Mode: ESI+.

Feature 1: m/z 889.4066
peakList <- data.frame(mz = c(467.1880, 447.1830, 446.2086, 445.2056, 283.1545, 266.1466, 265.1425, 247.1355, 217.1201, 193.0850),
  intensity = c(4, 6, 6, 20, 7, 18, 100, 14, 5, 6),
  ann = c(NA, NA, NA, "C21H33O10+", "C15H23O5+", NA, "C15H21O4+", NA, NA, "C11H13O3+"))
-> Ion formula probably C42H65O20+. Elutes at 2.3 min.

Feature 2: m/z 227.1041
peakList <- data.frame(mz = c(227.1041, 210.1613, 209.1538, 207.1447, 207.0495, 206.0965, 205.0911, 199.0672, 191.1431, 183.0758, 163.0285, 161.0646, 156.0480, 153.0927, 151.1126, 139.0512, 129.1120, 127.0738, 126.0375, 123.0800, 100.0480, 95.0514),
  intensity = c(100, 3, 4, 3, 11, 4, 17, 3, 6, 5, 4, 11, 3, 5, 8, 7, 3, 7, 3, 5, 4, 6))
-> Small ions: 123.0800 C8H11O+. Elutes at 2.4 min.

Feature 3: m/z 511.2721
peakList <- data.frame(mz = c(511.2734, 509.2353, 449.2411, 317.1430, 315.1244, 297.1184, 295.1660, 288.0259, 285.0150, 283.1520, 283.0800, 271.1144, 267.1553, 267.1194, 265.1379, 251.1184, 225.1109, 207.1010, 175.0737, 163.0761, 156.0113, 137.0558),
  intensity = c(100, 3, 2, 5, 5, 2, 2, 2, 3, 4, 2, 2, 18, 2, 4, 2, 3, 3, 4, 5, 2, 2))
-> Ion formula probably C21H44NaO12+. This ion alone may not settle the call. Elutes at 2.4 min.

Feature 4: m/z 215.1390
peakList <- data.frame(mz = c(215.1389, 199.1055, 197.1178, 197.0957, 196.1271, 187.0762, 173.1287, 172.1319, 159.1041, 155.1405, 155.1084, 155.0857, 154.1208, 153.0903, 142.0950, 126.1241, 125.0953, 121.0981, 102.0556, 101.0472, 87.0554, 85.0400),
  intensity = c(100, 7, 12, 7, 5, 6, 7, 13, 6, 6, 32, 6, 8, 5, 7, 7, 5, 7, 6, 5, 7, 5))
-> Composition C10H19N2O3+; not identified further. A better scan would help confirm this. Elutes at 2.4 min.

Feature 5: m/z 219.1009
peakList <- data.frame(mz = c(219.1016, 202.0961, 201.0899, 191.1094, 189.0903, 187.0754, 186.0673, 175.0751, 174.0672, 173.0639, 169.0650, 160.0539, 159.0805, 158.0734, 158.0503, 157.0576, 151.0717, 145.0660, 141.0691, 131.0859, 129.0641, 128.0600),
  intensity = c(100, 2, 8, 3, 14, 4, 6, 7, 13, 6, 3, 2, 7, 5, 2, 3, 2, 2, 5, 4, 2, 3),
  ann = c("C13H15O3+ (precursor)", NA, "C13H13O2+ (H2O lost)", NA, "C12H13O2+ (CH2O lost)", "C12H11O2+ (CH4O lost)", "C12H10O2+•", "C11H11O2+ (C2H4O lost)", "C11H10O2+•", NA, "C12H9O+ (CH6O2 lost)", NA, "C11H11O+ (C2H4O2 lost)", NA, NA, NA, NA, NA, "C11H9+ (C2H6O3 lost)", "C10H11+ (C3H4O3 lost)", NA, NA))
-> Ion C13H15O3+, likely [M+H]+ of C13H14O3; structure open. Elutes at 2.5 min.

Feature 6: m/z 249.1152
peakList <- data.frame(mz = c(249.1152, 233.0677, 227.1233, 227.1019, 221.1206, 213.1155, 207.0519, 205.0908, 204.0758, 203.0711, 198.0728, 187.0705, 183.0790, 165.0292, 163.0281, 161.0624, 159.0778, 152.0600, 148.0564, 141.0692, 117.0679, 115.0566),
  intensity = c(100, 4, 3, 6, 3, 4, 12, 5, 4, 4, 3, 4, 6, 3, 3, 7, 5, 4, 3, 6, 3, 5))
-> Mass differences fit CO to 221.1206. Small ions: 141.0692 C11H9+. Elutes at 2.5 min.

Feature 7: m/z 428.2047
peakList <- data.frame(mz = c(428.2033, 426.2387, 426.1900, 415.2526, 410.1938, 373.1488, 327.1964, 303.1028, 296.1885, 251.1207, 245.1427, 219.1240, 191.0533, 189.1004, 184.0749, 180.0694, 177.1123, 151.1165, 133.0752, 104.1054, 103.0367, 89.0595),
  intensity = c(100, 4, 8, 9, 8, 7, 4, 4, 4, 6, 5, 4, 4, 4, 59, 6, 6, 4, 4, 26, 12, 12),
  ann = c("C17H35NO9P+ (precursor)", NA, NA, NA, "C17H33NO8P+ (H2O lost)", NA, NA, NA, NA, NA, NA, NA, NA, NA, "C12H10NO+", NA, "C8H17O4+", NA, NA, NA, NA, "C4H9O2+"))
-> A weak lead: LPC 9:1;O2, C17H34NO9P, [M+H]+. Elutes at 2.4 min.

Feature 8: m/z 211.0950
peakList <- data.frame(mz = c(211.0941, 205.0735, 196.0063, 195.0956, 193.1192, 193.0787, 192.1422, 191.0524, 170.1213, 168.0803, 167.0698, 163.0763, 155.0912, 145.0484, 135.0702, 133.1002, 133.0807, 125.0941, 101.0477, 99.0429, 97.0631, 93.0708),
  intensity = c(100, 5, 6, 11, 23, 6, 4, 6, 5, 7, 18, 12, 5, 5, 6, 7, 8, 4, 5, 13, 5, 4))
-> Ion formula probably C9H16NaO4+. A better scan would help confirm this. Elutes at 2.4 min.

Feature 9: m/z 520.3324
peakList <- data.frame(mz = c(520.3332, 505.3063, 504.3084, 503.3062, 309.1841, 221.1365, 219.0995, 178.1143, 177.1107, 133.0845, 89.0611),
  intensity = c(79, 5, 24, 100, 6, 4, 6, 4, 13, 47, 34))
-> Composition C22H50NO12+; not identified further. A better scan would help confirm this. Elutes at 2.6 min.

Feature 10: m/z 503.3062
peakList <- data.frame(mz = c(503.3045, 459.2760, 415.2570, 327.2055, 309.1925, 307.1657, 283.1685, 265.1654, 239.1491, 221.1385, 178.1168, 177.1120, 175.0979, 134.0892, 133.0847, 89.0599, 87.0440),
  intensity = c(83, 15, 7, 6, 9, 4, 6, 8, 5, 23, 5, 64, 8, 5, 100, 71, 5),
  ann = c("C22H47O12+ (precursor)", NA, NA, NA, NA, NA, NA, NA, "C10H23O6+ (*OCCOCCOCCOCCOCCO)", "C10H21O5+ (*CCOCCOCCOCCOCCO)", NA, "C8H17O4+ (*CCOCCOCCOCCO)", NA, NA, "C6H13O3+ (*CCOCCOCCO)", "C4H9O2+ (*CCOCCO)", "C4H7O2+"))
-> Likely undecaethylene glycol, OCCOCCOCCOCCOCCOCCOCCOCCOCCOCCOCCO (C22H46O12, [M+H]+). Likely class: Organooxygen compounds. A better scan would help confirm this. Elutes at 2.6 min.
Possible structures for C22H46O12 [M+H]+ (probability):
  undecaethylene glycol, OCCOCCOCCOCCOCCOCCOCCOCCOCCOCCOCCO, p=78%
  none of these, p=22%

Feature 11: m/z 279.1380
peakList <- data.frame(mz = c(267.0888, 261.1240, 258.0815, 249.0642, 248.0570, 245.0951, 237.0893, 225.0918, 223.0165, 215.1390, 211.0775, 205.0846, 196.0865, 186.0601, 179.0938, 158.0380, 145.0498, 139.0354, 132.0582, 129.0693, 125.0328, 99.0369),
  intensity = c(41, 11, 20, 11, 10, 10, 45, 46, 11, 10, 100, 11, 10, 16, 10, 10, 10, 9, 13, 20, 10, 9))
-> Small ions: 129.0693 C10H9+. Elutes at 2.6 min.

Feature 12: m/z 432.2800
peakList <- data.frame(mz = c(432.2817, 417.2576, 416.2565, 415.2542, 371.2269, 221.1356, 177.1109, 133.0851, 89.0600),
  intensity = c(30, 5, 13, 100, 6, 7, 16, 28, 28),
  ann = c("C18H42NO10+ (precursor)", NA, NA, "C18H39O10+ (NH3 lost)", "C16H35O9+ (*OCCOCCOCCOCCOCCOCCOCCOCCO)", NA, "C8H17O4+ (*CCOCCOCCOCCO)", "C6H13O3+ (*CCOCCOCCO)", "C4H9O2+ (*CCOCCO)"))
-> Likely Nonaethylene glycol, OCCOCCOCCOCCOCCOCCOCCOCCOCCO (C18H38O10, [M+NH4]+). Likely class: Organooxygen compounds. Elutes at 2.4 min.
Possible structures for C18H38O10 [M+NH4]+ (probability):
  Nonaethylene glycol, OCCOCCOCCOCCOCCOCCOCCOCCOCCO, p=87%
  none of these, p=13%

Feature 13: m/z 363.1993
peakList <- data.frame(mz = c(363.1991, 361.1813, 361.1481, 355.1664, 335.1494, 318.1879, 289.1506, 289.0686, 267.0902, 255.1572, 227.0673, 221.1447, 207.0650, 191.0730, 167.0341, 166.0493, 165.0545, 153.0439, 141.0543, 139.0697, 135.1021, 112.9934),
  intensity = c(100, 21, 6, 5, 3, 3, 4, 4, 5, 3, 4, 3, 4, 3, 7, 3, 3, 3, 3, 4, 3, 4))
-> Ion formula probably C15H32NaO8+. This ion alone may not settle the call. Elutes at 2.3 min.

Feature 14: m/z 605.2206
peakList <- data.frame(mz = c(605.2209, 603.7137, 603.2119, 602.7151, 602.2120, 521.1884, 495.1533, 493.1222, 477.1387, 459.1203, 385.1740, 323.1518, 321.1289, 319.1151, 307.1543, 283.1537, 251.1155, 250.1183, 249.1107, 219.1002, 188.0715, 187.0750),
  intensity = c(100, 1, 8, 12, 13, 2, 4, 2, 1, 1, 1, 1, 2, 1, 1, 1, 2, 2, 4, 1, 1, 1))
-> Composition C28H38NaO13+; not identified further. A better scan would help confirm this. Elutes at 2.5 min.

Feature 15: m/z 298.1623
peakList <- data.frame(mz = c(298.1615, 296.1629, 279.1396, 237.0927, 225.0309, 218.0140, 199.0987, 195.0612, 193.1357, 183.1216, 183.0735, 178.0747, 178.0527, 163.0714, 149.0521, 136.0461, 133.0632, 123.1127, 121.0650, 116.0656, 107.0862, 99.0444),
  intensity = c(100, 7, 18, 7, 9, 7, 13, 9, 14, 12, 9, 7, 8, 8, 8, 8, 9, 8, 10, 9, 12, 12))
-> Ion formula probably C13H25NNaO5+. This ion alone may not settle the call. Elutes at 2.5 min.

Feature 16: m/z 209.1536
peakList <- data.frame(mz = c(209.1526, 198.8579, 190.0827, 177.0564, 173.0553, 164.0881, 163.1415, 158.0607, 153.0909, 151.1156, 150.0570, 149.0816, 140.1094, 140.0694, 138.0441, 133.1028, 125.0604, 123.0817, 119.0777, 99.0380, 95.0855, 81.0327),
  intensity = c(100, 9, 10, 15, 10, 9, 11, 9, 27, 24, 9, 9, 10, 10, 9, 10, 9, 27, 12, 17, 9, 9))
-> Composition C13H21O2+; not identified further. Elutes at 2.5 min.

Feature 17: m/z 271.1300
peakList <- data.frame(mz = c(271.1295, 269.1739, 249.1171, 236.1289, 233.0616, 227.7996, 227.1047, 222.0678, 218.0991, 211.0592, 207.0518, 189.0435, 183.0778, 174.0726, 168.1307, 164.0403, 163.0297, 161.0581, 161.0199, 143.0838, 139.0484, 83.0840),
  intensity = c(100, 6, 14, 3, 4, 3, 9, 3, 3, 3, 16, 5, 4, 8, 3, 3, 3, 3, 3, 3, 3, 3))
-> Ion formula probably C15H20NaO3+. A better scan would help confirm this. Elutes at 2.6 min.

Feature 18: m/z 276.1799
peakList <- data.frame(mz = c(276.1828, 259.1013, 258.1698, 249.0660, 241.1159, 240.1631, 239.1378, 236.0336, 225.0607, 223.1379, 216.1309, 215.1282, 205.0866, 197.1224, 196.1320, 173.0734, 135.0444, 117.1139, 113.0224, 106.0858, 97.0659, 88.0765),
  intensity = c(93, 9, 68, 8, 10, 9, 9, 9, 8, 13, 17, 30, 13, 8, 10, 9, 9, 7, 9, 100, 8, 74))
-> Mass differences fit H2O to 258.1698. Small ions: 117.1139 C4H13N4+, 106.0858 C4H12NO2+. Elutes at 2.4 min.

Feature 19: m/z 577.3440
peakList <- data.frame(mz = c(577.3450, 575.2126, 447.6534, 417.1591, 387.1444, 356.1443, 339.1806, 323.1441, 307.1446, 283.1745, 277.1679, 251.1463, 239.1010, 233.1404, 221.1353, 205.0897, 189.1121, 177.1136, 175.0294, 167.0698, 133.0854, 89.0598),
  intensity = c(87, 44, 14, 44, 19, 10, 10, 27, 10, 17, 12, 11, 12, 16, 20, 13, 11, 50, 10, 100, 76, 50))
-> Ion formula probably C25H53O14+. A better scan would help confirm this. Elutes at 2.6 min.

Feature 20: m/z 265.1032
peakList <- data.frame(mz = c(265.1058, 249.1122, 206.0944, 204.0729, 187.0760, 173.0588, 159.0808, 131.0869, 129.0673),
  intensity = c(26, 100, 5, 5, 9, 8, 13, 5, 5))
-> Ion formula probably C12H18NaO5+. A better scan would help confirm this. Elutes at 2.6 min.

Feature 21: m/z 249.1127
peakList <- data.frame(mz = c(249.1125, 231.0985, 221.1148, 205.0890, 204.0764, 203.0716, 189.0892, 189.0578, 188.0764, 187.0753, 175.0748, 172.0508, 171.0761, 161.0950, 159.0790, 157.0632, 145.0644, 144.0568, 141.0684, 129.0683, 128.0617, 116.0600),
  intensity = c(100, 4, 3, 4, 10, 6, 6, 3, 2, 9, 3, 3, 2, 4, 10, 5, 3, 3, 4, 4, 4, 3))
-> Composition C14H17O4+; not identified further. A better scan would help confirm this. Elutes at 2.5 min.

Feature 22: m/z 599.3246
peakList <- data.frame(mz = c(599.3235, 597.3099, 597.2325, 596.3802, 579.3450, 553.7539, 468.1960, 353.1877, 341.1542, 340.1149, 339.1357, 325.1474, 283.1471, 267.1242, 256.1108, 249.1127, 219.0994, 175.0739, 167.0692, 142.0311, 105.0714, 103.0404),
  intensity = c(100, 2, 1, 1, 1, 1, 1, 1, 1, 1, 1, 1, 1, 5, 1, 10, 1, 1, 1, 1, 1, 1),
  ann = c("C25H52NaO14+ (precursor)", NA, NA, NA, NA, NA, NA, NA, NA, NA, NA, "C13H25O9+", "C22H19+", NA, NA, "C14H17O4+", NA, NA, "C9H11O3+", NA, NA, NA))
-> Ion C25H52NaO14+, likely [M+Na]+ of C25H52O14; structure open. Likely class: Glycerolipids. This ion alone may not settle the call. Elutes at 2.6 min.
